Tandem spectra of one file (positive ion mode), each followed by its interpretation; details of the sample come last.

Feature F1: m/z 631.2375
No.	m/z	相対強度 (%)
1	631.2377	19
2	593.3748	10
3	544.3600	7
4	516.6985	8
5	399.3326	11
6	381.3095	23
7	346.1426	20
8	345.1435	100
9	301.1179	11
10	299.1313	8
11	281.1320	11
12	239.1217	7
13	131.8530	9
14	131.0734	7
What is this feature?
No formula scored well. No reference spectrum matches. Eluted at 4.6 min.

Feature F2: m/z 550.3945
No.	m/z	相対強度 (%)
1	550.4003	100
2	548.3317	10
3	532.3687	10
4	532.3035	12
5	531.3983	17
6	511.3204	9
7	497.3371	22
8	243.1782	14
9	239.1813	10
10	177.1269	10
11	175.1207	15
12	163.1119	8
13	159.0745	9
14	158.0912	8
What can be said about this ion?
Small ions: 163.1119 C11H15O+. No formula scored well. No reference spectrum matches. Eluted at 4.6 min.

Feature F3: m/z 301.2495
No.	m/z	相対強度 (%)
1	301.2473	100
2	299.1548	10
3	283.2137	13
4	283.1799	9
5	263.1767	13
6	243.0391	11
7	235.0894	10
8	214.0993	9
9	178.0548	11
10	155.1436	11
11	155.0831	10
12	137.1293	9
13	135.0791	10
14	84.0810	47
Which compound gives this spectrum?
Composition C16H33N2O3+; not identified further. This scan alone may not settle the call. Eluted at 4.2 min.

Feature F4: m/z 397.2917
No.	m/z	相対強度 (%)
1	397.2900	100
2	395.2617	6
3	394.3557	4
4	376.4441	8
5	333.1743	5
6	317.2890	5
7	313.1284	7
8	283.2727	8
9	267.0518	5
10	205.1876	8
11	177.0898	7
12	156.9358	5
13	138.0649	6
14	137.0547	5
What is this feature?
Ion formula probably C21H42NaO5+. Another ion of the same compound would help confirm this. Eluted at 7.6 min.

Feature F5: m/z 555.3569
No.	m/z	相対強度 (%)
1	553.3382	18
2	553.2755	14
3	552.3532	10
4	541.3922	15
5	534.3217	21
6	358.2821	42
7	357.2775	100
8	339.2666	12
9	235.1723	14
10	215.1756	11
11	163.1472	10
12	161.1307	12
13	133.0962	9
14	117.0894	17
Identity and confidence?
Small ions: 163.1472 C12H19+. Candidate ion formulas, none certain: C36H47N2O3+, score 0.08. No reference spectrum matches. Eluted at 4.8 min.

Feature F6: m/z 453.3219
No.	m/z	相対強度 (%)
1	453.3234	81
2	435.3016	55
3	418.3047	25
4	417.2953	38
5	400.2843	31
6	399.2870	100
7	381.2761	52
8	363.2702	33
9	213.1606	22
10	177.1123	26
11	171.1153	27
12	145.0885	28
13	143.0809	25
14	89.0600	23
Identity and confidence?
Mass differences fit 3 H2O to 399.2870. Small ions: 89.0600 C4H9O2+. Possible markers: 89.0600 (polyethylene glycol unit). No formula scored well. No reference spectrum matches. Eluted at 4.0 min.

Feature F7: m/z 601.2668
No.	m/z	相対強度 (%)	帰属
1	598.3181	6
2	513.6030	6
3	304.6728	6
4	303.1309	19	C16H19N2O4+
5	301.1480	9
6	300.1430	19
7	299.1383	100	C17H19N2O3+
8	285.1218	12	C16H17N2O3+
9	284.1139	6
10	243.1137	17	C19H15+
11	225.1014	7	C14H13N2O+
12	212.1300	6
13	181.1012	6	C14H13+
14	143.0847	7	C11H11+
Annotation?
Ion formula probably C33H37N4O7+. Class: Tetrapyrroles and derivatives. Eluted at 4.4 min.

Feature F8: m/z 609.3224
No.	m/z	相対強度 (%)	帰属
1	609.3284	20	precursor
2	436.2622	5	C31H34NO+
3	305.1860	8
4	304.1764	10
5	303.1684	42	C17H23N2O3+
6	303.1148	5
7	287.1244	6
8	230.1203	5
9	182.1063	5
10	181.1082	13	C8H13N4O+
11	180.1006	100	C10H14NO2+
12	164.0708	8	C9H10NO2+
13	126.0893	5
What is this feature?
Ion C33H45N4O7+, likely [M+H]+ of C33H44N4O7; structure open. This scan alone may not settle the call. Eluted at 4.1 min.

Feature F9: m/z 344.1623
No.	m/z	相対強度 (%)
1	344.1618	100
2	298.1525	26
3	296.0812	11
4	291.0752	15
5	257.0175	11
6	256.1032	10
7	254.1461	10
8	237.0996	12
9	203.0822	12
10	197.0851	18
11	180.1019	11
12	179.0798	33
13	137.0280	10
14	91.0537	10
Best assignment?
Ion formula probably C18H22N3O4+. This scan alone may not settle the call. Eluted at 4.3 min.

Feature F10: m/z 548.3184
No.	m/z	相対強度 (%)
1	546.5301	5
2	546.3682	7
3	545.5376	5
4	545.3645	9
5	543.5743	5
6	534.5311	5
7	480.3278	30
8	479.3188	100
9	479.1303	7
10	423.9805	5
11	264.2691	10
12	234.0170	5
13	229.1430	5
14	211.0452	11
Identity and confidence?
Candidate ion formulas, none certain: C28H47NNaO8+, score 0.10. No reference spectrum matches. Eluted at 10.2 min.

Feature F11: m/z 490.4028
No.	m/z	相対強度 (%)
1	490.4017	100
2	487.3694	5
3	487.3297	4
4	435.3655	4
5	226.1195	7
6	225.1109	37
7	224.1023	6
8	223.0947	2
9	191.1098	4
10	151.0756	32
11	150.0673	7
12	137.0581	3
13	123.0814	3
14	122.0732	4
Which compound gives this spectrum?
Candidate ion formulas, none certain: C27H57NO4P+, score 0.71. The first would be C27H56NO4P as [M+H]+. Under C27H57NO4P+: fragments: 226.1195 C8H21NO4P+, 224.1023 C8H19NO4P+. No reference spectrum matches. Eluted at 9.1 min.

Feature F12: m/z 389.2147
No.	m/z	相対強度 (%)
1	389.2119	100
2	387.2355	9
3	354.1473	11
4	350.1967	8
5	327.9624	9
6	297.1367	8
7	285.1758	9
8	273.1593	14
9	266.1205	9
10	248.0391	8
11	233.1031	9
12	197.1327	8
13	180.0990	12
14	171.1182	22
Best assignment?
Ion formula probably C19H33O8+. This scan alone may not settle the call. Eluted at 4.1 min.

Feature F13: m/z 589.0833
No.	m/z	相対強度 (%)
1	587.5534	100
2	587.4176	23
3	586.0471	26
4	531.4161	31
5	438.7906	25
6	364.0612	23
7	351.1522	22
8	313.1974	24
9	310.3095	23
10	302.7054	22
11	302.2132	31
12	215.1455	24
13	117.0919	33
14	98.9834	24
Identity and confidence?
No formula scored well. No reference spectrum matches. Eluted at 9.0 min.

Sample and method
Source: Homo sapiens
Instrument: maXis
Study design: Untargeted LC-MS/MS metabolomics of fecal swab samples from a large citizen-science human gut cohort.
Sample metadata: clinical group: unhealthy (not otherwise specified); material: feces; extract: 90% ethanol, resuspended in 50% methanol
Study: AmericanGut3K dataset
